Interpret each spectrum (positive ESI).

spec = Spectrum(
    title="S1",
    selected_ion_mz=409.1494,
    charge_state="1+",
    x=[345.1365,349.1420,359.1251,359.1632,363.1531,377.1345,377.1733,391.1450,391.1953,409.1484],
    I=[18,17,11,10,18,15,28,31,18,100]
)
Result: Ion formula probably C20H25O9+. Retention time: 227 s.

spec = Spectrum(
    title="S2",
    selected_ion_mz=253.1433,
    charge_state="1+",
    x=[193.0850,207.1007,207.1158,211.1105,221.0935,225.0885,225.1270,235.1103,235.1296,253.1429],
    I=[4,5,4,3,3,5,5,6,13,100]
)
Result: Likely formula C14H20O4 ([M+H]+, ion C14H21O4+). Retention time: 209 s.

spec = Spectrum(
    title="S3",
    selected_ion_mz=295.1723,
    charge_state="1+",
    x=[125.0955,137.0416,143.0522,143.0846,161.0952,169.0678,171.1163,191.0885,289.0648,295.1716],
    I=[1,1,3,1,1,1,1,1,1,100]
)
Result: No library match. Candidate ion formulas, none certain: C17H27O2S+ 0.89. By mass alone: 125.0955 C8H13O+. Retention time: 273 s.

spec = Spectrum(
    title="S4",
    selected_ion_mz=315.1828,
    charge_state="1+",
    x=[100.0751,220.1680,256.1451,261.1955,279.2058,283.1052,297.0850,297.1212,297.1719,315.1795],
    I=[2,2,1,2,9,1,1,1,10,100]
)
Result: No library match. Candidate ion formulas, none certain: C16H28ClN2O2+ 0.15. Mass differences fit H2O to 297.1719, HCl to 279.2058. By mass alone: 100.0751 C5H10NO+. Retention time: 228 s.

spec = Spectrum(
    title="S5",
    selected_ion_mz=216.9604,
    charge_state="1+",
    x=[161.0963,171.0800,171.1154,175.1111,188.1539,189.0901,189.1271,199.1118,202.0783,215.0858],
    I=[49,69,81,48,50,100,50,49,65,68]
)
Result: Composition C6H6BrN2O2+; not identified further. A better scan would help confirm this. Retention time: 242 s.

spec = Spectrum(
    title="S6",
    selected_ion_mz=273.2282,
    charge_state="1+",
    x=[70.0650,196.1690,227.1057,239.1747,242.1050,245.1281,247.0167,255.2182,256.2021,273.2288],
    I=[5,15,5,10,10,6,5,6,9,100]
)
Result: Composition C13H29N4O2+; not identified further. A better scan would help confirm this. Retention time: 266 s.

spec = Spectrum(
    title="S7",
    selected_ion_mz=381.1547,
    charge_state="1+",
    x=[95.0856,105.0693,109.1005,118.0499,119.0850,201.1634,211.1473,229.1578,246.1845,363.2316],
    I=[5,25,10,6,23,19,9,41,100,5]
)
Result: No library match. Formula: undetermined. By mass alone: 119.0850 C9H11+, 118.0499 C4H8NO3+, 109.1005 C8H13+, 105.0693 C8H9+. Retention time: 276 s.

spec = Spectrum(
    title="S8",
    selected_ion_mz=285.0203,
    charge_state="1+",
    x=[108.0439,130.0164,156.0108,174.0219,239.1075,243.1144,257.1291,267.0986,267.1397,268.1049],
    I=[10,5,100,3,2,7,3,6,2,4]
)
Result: [M+H]+ of C10H9ClN4O2S; a weak lead is Sulfachloropyridazine, Nc1ccc(S(=O)(=O)Nc2ccc(Cl)nn2)cc1 or something close to it. Class: Benzene and substituted derivatives. A better scan would help confirm this. Estimated probability 0.65. Retention time: 249 s.
Ranked candidates for C10H9ClN4O2S [M+H]+: 0.47 Sulfachloropyridazine, Nc1ccc(S(=O)(=O)Nc2ccc(Cl)nn2)cc1; 0.15 Sulfaclozine, Nc1ccc(S(=O)(=O)Nc2cncc(Cl)n2)cc1; 0.38 something else

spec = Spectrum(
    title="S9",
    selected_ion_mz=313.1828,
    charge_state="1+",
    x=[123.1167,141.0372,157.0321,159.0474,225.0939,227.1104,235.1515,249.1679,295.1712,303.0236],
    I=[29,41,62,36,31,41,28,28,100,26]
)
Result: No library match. Formula: undetermined. Mass differences fit H2O to 295.1712. By mass alone: 123.1167 C9H15+. Retention time: 240 s.

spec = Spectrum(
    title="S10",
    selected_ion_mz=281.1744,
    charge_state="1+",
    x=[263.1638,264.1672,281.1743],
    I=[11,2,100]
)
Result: Likely formula C16H24O4 ([M+H]+, ion C16H25O4+). A better scan would help confirm this. Estimated probability 0.78. Retention time: 296 s.

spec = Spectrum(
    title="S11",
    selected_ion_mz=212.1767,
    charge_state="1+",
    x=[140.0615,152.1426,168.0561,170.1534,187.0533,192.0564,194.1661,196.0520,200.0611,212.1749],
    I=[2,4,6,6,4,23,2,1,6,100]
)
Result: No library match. Formula: undetermined. By mass alone: 170.1534 C10H20NO+, 152.1426 C10H18N+. Retention time: 290 s.

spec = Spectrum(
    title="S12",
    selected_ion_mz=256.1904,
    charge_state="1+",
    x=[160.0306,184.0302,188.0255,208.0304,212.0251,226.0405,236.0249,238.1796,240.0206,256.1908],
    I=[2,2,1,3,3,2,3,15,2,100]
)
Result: Ion formula probably C14H26NO3+. Retention time: 233 s.

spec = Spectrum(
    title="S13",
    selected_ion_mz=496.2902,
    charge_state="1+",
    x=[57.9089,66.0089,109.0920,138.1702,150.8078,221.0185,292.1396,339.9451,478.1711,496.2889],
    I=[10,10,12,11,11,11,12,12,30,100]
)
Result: Composition C26H42NO8+; not identified further. A better scan would help confirm this. Retention time: 237 s.

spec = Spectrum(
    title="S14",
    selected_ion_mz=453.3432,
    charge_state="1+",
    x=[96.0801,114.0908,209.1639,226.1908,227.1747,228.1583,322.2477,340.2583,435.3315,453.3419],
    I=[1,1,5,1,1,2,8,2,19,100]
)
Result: Tentatively O=C1CCCCCNC(=O)CCCCCNC(=O)CCCCCNC(=O)CCCCCN1 (C24H44N4O4, [M+H]+). Class: Lactams. Estimated probability 0.64. Retention time: 235 s.
Ranked candidates for C24H44N4O4 [M+H]+: 0.64 O=C1CCCCCNC(=O)CCCCCNC(=O)CCCCCNC(=O)CCCCCN1; 0.36 something else

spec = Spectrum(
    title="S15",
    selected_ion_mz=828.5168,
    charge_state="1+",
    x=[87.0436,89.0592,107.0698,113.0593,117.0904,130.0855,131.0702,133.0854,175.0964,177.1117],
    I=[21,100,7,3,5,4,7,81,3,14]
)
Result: Tentatively OCCOCCOCCOCCOCCOCCOCCOCCOCCOCCOCCOCCOCCOCCOCCOCCOCCOCCO (C36H74O19, [M+NH4]+). Estimated probability 0.70. Retention time: 287 s.
Ranked candidates for C36H74O19 [M+NH4]+: 0.70 OCCOCCOCCOCCOCCOCCOCCOCCOCCOCCOCCOCCOCCOCCOCCOCCOCCOCCO; 0.30 something else

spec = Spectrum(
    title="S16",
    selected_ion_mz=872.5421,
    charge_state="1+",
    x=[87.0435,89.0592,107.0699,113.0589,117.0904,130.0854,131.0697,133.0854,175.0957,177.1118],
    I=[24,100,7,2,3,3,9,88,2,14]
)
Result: [M+NH4]+ of C38H78O20, probably OCCOCCOCCOCCOCCOCCOCCOCCOCCOCCOCCOCCOCCOCCOCCOCCOCCOCCOCCO. Class: Organooxygen compounds. Estimated probability 0.73. Retention time: 292 s.
Ranked candidates for C38H78O20 [M+NH4]+: 0.73 OCCOCCOCCOCCOCCOCCOCCOCCOCCOCCOCCOCCOCCOCCOCCOCCOCCOCCOCCO; 0.27 something else

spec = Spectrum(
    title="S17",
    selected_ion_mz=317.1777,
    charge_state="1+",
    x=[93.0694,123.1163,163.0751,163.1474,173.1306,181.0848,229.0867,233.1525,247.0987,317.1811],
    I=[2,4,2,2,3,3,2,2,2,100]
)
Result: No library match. Formula: undetermined. By mass alone: 163.1474 C12H19+, 123.1163 C9H15+, 93.0694 C7H9+. Retention time: 239 s.

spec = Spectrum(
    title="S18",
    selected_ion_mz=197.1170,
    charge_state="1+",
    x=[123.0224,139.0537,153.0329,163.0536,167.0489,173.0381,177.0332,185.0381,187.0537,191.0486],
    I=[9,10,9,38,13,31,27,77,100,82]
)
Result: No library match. Formula: undetermined. Retention time: 269 s.

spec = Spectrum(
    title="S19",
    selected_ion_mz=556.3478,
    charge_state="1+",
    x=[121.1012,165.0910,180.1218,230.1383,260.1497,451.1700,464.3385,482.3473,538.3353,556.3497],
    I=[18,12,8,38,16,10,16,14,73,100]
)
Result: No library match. Formula: undetermined. Mass differences fit H2O to 538.3353, C2H2O3 to 482.3473. By mass alone: 121.1012 C9H13+. Retention time: 248 s.

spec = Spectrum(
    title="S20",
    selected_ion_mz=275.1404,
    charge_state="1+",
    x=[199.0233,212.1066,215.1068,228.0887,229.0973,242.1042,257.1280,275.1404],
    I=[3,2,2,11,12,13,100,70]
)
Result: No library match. Formula: undetermined. Mass differences fit H2O to 257.1280, C2H6O to 229.0973. Retention time: 257 s.

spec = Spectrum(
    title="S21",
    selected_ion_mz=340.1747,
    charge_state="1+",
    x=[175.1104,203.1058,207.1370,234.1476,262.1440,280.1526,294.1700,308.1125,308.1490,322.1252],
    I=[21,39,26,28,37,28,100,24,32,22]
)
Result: Likely formula C17H25NO6 ([M+H]+, ion C17H26NO6+). Retention time: 278 s.

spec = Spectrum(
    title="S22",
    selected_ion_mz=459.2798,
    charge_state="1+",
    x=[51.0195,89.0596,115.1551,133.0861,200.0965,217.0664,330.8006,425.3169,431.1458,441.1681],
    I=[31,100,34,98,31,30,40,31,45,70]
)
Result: [M+H]+ of C20H42O11, probably decaethylene glycol, OCCOCCOCCOCCOCCOCCOCCOCCOCCOCCO. Retention time: 225 s.

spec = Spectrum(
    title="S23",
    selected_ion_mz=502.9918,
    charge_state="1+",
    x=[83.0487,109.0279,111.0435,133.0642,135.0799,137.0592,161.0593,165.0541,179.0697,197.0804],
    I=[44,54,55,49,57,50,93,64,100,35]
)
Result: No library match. Formula: undetermined. By mass alone: 137.0592 C8H9O2+, 135.0799 C9H11O+, 111.0435 C6H7O2+, 109.0279 C6H5O2+, 83.0487 C5H7O+. Retention time: 210 s.

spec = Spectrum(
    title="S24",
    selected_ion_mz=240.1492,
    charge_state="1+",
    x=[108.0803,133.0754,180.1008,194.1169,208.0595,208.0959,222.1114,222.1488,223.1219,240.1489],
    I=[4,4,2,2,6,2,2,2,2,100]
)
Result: Composition C15H18N3+; not identified further. A better scan would help confirm this. Retention time: 275 s.

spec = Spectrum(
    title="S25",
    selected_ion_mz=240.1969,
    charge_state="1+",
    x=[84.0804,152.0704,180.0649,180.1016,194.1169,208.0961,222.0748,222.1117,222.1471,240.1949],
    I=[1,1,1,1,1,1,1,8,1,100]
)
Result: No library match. Formula: undetermined. By mass alone: 84.0804 C5H10N+. Retention time: 216 s.

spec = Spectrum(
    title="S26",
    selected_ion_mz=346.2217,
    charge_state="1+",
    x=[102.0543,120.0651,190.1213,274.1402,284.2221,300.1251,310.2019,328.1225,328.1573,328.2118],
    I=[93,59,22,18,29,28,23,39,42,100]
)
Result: Likely formula C17H31NO6 ([M+H]+, ion C17H32NO6+). Retention time: 230 s.

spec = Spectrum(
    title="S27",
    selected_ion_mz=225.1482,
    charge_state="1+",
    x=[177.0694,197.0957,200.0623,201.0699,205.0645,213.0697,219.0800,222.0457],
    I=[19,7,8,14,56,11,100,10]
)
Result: Ion formula probably C13H21O3+. The call may need more than this one scan. Retention time: 289 s.

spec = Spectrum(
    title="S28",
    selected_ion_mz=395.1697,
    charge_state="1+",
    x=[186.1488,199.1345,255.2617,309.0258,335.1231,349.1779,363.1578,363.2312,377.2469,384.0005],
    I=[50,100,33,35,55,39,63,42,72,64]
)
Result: Ion formula probably C20H27O8+. Another ion of the same compound would help confirm this. Retention time: 279 s.

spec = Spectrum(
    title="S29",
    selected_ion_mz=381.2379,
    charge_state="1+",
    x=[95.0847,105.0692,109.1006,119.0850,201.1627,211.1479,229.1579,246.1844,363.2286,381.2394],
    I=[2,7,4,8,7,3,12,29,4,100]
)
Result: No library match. Candidate ion formulas, none certain: C20H33N2O5+ 0.94. Top candidate: [M+H]+ of C20H32N2O5. By mass alone: 119.0850 C9H11+, 109.1006 C8H13+, 105.0692 C8H9+, 95.0847 C7H11+. Retention time: 288 s.

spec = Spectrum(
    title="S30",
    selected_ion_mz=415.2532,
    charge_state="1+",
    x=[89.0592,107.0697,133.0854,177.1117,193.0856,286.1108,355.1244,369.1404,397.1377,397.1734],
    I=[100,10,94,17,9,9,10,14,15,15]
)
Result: Tentatively Nonaethylene glycol, OCCOCCOCCOCCOCCOCCOCCOCCOCCO (C18H38O10, [M+H]+). Class: Organooxygen compounds. Estimated probability 0.58. Retention time: 213 s.
Ranked candidates for C18H38O10 [M+H]+: 0.58 Nonaethylene glycol, OCCOCCOCCOCCOCCOCCOCCOCCOCCO; 0.42 something else

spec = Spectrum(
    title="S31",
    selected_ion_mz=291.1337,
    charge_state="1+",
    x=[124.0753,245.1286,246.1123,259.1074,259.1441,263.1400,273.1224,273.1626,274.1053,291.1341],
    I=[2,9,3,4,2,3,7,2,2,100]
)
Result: Composition C15H19N2O4+; not identified further. Retention time: 209 s.

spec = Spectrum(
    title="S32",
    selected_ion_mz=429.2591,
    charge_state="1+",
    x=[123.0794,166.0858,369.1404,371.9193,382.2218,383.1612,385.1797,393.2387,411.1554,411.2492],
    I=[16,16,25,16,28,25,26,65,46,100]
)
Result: Composition C21H37N2O7+; not identified further. A better scan would help confirm this. Retention time: 224 s.

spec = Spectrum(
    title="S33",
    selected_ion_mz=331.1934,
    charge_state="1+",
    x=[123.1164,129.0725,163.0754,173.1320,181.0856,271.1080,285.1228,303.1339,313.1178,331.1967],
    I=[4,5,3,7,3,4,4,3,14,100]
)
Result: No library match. Formula: undetermined. By mass alone: 173.1320 C13H17+, 123.1164 C9H15+. Retention time: 266 s.

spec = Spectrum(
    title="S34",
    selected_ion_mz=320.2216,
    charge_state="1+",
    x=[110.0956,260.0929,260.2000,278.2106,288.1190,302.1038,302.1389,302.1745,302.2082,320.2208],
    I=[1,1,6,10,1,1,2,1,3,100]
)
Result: Likely formula C19H29NO3 ([M+H]+, ion C19H30NO3+). A better scan would help confirm this. Estimated probability 0.73. Retention time: 245 s.

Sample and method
Source given for the study: environmental samples
Instrument: LTQ Orbitrap Elite
Sample: extract: PPL solid-phase extraction; method: positive mode DDA LC-MS/MS, LTQ Orbitrap Elite; material: seawater dissolved organic matter; setting: coastal pier, diel sampling
Data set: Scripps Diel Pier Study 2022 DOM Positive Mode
Tags: DOM, Non-targeted LC-MS/MS, marine, diel
MassIVE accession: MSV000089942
